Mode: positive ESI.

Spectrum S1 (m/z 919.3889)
176.986 16
203.054 18
265.009 66
283.019 19
335.075 39
339.043 19
357.056 1000
358.056 124
359.063 22
365.106 31
423.272 19
519.106 260
520.110 40
521.108 13
554.192 17
565.959 20
603.335 107
604.337 24
677.985 53
757.337 898 [C31H59NaO17P+]
758.340 267
759.339 79
760.342 16
765.391 17
773.298 40
789.988 78
790.986 20
919.387 171 [C37H69NaO22P+ precursor]
Annotation?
Ion formula probably C37H69NaO22P+. Likely class: Glycerophospholipids. RT = 2.9 min.
Structure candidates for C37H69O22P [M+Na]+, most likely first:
LPIM2(16:0/0:0), CCCCCCCCCCCCCCCC(=O)OCC(O)COP(=O)(O)OC1C(OC2OC(CO)C(O)C(O)C2O)C(O)C(O)C(O)C1OC1OC(CO)C(O)C(O)C1O: 25%
other: 75%

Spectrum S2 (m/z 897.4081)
173.017 102
239.231 19
261.039 238
262.042 17
313.272 15
335.074 1000
336.077 131
337.078 34
383.278 13
401.291 44 [C22H41O6+]
What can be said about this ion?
Ion formula probably C37H70O22P+. RT = 2.9 min.
Structure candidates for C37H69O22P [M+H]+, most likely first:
LPIM2(16:0/0:0), CCCCCCCCCCCCCCCC(=O)OCC(O)COP(=O)(O)OC1C(OC2OC(CO)C(O)C(O)C2O)C(O)C(O)C(O)C1OC1OC(CO)C(O)C(O)C1O: 37%
other: 63%

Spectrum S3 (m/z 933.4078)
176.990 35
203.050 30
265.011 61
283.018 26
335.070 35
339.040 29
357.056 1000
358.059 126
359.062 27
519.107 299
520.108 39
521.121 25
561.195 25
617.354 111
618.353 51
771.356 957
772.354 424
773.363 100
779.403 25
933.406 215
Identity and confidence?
Ion formula probably C38H71NaO22P+. RT = 3.0 min.
Structure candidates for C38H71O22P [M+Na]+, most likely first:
LPIM2(17:0/0:0), CCCCCCCCCCCCCCCCC(=O)OCC(O)COP(=O)(O)OC1C(OC2OC(CO)C(O)C(O)C2O)C(O)C(O)C(O)C1OC1OC(CO)C(O)C(O)C1O: 30%
other: 70%

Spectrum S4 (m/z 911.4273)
173.017 78
253.250 15
261.038 243
262.045 14
327.289 14
335.075 1000
336.079 106
337.081 22
397.294 54 [C23H41O5+]
398.299 15
415.302 69
416.304 15
Best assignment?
Ion formula probably C38H72O22P+. RT = 3.0 min.
Structure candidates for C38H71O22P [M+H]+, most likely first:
LPIM2(17:0/0:0), CCCCCCCCCCCCCCCCC(=O)OCC(O)COP(=O)(O)OC1C(OC2OC(CO)C(O)C(O)C2O)C(O)C(O)C(O)C1OC1OC(CO)C(O)C(O)C1O: 44%
other: 56%

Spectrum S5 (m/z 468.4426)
311.293 544 [C20H39O2+]
312.298 77
328.323 165 [C20H42NO2+]
368.352 1000 [C23H46NO2+]
369.356 320
468.439 637 [C29H58NO3+ precursor]
What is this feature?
[M+H]+ of C29H57NO3; a weak lead is CCCCCCCCCCCCCCCCCC(=O)OCCN1C(C)(C)CC(O)CC1(C)C or something close to it. Likely class: Fatty Acyls. RT = 4.0 min.
Structure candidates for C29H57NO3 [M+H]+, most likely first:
CCCCCCCCCCCCCCCCCC(=O)OCCN1C(C)(C)CC(O)CC1(C)C: 62%
other: 38%

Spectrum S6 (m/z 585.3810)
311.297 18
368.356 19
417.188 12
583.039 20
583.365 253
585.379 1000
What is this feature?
Candidate ion formulas, none certain: C28H58O10P+, score 0.15. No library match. RT = 4.7 min

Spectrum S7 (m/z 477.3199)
153.047 66
171.062 92 [C6H12NaO4+]
365.192 296 [C18H30NaO6+]
417.301 236
418.301 53
474.348 112
477.319 1000 [C26H46NaO6+ precursor]
Which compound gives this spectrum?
Ion formula probably C26H46NaO6+. RT = 4.9 min

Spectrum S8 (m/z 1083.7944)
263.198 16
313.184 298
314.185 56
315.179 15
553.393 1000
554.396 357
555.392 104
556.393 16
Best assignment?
Ion formula probably C60H116NaO10S2+. This ion alone may not settle the call. Some main peaks are unassigned, so the spectrum may be mixed. RT = 5.8 min

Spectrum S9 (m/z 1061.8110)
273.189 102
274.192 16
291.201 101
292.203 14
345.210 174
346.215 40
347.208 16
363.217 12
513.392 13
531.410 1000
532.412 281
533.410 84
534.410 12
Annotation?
Ion formula probably C60H117O10S2+. Some main peaks are unassigned, so the spectrum may be mixed. RT = 5.8 min

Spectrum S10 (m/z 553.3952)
263.198 50
312.172 13
313.185 1000 [C17H29O3S+]
314.185 186
315.179 60
553.392 580 [C30H58NaO5S+ precursor]
What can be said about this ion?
Ion C30H58NaO5S+, likely [M+Na]+ of C30H58O5S; structure open. RT = 5.8 min.
Structure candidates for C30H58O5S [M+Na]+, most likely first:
Didodecyl 3,3'-sulphinylbispropionate, CCCCCCCCCCCCOC(=O)CC[S+]([O-])CCC(=O)OCCCCCCCCCCCC: 37%
other: 63%

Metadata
Source given for the study: Marine Actinomycetes
Instrument: micrOTOF-Q II
Preparation in this study: Small-scale cultures in ISP2 medium extracted with butanol; analysed by LC-MS on a micrOTOF-Q II.
Medium: ISP2
Extract: butanol
Strain: cnb315
Material: culture extract
Title: 1000Actinomycetes-Butanol
